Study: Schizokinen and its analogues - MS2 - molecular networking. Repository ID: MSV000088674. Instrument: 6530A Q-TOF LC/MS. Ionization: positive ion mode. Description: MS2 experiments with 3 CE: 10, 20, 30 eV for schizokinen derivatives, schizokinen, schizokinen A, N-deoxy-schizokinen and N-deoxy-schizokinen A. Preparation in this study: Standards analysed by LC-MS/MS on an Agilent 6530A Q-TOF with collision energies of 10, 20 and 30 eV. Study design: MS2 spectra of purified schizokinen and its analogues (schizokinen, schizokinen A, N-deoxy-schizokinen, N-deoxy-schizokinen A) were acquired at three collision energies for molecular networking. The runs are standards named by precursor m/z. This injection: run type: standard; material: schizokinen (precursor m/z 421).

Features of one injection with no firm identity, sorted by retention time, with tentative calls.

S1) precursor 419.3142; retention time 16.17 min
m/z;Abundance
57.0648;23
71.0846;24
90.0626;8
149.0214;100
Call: Composition C26H43O4+; not identified further. Much of the strong signal is not assigned to this ion.

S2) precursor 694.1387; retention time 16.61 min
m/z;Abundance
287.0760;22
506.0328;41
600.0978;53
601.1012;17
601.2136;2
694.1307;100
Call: Formula candidates: C33H28NO16+, score 0.56. Under C33H28NO16+: main product ions: 600.0978 C27H22NO15+, 287.0760 C12H15O8+.

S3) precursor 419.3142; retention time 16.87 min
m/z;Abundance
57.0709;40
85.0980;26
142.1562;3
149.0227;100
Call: [M+H]+ of C26H42O4; a weak lead is Diisononyl phthalate, CC(C)CCCCCCOC(=O)c1ccccc1C(=O)OCCCCCCC(C)C or something close to it. Likely class: Benzene and substituted derivatives.
Peak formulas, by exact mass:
149.0227 = C8H5O3+
Ranked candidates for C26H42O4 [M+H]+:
48% Diisononyl phthalate, CC(C)CCCCCCOC(=O)c1ccccc1C(=O)OCCCCCCC(C)C
8% Octyl decyl phthalate, CCCCCCCCCCOC(=O)c1ccccc1C(=O)OCCCCCCCC
6% Dinonyl phthalate, CCCCCCCCCOC(=O)c1ccccc1C(=O)OCCCCCCCCC
38% none of these
